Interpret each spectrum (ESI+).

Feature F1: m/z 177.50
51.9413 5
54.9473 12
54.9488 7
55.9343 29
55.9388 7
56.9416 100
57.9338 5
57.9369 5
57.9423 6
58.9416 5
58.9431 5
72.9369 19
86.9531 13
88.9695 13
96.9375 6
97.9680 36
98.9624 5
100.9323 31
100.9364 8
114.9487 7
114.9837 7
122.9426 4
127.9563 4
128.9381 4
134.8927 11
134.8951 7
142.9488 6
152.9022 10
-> Reads as inorganic or metal-containing ion. Estimated probability 0.80. Observed at 23.4 min.

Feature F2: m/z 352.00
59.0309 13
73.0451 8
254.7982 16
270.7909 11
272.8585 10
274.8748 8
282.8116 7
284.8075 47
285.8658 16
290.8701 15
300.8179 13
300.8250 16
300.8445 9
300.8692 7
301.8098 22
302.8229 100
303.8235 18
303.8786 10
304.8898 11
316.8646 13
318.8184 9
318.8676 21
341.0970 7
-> Reads as inorganic or metal-containing ion. Estimated probability 0.80. Observed at 23.4 min.

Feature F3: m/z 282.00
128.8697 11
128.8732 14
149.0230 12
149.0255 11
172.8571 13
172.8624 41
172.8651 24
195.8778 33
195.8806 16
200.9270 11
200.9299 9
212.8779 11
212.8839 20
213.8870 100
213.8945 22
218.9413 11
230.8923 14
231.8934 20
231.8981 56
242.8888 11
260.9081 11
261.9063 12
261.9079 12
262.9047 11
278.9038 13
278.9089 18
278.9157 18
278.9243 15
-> Reads as inorganic or metal-containing ion. A better scan would help confirm this. Estimated probability 0.78. Observed at 23.4 min.

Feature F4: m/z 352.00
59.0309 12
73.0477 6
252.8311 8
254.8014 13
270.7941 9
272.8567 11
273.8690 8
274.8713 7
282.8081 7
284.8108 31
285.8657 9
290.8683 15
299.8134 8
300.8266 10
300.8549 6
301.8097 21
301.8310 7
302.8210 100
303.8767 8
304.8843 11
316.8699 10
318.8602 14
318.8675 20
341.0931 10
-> Reads as inorganic or metal-containing ion. Estimated probability 0.80. Observed at 23.4 min.

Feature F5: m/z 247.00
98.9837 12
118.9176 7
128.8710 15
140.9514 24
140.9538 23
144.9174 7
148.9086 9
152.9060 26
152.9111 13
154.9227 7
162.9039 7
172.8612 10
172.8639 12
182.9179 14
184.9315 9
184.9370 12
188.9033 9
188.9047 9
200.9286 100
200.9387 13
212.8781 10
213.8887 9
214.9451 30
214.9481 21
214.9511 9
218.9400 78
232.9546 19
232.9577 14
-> Reads as inorganic or metal-containing ion. Estimated probability 0.80. Observed at 23.4 min.

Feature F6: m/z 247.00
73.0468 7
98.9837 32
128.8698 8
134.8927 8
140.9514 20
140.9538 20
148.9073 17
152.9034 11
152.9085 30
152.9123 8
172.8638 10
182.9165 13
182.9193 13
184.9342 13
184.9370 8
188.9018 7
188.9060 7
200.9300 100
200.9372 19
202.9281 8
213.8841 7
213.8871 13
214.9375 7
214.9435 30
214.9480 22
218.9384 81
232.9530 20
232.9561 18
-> Reads as inorganic or metal-containing ion. Estimated probability 0.80. Observed at 23.4 min.

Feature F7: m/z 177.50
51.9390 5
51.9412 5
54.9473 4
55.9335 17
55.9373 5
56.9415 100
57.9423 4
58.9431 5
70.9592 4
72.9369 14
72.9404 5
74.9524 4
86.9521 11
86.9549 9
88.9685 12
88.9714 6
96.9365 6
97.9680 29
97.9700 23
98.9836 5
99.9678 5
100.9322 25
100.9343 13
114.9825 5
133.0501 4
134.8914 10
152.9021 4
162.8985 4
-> Reads as inorganic or metal-containing ion. Estimated probability 0.80. Observed at 23.4 min.

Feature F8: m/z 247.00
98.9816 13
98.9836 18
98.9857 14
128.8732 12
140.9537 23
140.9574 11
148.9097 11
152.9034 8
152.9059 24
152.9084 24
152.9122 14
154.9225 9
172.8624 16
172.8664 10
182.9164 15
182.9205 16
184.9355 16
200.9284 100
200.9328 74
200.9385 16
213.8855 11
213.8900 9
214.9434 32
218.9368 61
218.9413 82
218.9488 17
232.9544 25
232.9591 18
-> Reads as inorganic or metal-containing ion. Estimated probability 0.80. Observed at 23.4 min.

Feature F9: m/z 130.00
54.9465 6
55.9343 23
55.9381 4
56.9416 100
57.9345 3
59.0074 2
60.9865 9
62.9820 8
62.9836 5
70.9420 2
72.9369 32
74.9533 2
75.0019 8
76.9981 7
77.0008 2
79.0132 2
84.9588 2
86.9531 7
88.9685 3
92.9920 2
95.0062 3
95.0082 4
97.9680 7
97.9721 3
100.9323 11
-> Reads as inorganic or metal-containing ion. Estimated probability 0.80. Observed at 23.4 min.

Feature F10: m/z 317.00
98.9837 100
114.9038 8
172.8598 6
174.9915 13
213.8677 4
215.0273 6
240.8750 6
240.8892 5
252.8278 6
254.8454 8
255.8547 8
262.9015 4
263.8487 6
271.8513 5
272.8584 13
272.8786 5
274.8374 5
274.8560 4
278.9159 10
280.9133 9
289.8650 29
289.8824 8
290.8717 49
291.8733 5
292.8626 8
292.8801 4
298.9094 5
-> Reads as inorganic or metal-containing ion. Estimated probability 0.65. Observed at 23.4 min.

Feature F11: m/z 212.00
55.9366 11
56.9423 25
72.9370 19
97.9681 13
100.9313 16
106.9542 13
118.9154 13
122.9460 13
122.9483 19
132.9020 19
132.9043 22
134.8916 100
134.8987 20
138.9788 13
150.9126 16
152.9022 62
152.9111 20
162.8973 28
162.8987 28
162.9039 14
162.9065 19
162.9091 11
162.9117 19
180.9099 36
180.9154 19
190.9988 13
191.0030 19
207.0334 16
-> Reads as inorganic or metal-containing ion. Estimated probability 0.65. Observed at 23.4 min.

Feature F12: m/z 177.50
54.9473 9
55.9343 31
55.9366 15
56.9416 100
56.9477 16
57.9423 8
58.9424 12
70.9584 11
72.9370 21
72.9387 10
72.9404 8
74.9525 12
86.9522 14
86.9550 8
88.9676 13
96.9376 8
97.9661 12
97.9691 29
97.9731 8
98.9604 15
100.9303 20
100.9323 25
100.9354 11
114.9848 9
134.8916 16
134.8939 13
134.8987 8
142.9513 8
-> Reads as inorganic or metal-containing ion. Estimated probability 0.80. Observed at 23.4 min.

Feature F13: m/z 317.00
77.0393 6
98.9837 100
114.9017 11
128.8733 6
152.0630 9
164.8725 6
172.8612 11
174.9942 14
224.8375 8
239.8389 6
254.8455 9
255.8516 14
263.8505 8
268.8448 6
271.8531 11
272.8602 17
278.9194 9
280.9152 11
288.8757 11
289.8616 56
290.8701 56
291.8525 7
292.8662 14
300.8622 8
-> Reads as inorganic or metal-containing ion. Estimated probability 0.65. Observed at 23.4 min.

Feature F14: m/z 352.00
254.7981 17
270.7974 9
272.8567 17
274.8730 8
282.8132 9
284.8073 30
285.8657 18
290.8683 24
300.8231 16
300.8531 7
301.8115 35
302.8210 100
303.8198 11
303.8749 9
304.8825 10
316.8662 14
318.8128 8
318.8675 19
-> Reads as inorganic or metal-containing ion. Estimated probability 0.80. Observed at 23.4 min.

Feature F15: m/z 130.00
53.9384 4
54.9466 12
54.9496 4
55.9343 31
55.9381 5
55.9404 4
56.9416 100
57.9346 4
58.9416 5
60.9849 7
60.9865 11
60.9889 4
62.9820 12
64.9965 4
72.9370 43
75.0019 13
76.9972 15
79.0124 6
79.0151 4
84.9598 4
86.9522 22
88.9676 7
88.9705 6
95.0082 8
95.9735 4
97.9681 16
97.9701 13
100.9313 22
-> Reads as inorganic or metal-containing ion. Estimated probability 0.80. Observed at 23.4 min.

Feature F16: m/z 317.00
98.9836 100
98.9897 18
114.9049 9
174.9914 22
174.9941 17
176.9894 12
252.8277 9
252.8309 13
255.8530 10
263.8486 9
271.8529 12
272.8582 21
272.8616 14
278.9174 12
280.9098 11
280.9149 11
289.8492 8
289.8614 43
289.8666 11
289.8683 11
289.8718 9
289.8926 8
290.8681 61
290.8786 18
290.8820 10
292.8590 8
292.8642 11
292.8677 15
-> Reads as inorganic or metal-containing ion. Estimated probability 0.65. Observed at 23.4 min.

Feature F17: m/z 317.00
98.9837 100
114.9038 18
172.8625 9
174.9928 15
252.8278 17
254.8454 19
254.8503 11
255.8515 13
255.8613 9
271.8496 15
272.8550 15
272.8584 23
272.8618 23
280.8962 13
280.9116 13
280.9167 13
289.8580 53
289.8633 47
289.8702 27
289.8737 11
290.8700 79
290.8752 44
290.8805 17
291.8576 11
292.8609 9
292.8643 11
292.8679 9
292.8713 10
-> Reads as inorganic or metal-containing ion. Estimated probability 0.80. Observed at 23.4 min.

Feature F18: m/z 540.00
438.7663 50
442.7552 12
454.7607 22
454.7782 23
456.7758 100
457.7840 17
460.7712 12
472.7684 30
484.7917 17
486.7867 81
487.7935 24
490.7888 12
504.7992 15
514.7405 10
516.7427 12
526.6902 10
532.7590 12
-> Reads as inorganic or metal-containing ion. Estimated probability 0.65. Observed at 23.4 min.

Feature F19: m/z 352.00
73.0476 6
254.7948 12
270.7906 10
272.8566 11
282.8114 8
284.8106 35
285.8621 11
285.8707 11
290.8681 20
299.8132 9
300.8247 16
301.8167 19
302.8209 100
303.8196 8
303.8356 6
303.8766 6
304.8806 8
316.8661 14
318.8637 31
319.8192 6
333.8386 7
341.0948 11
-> Reads as inorganic or metal-containing ion. Estimated probability 0.80. Observed at 23.4 min.

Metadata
Method: in-house method, reversed-phase LC-HRMS
Run type: blank
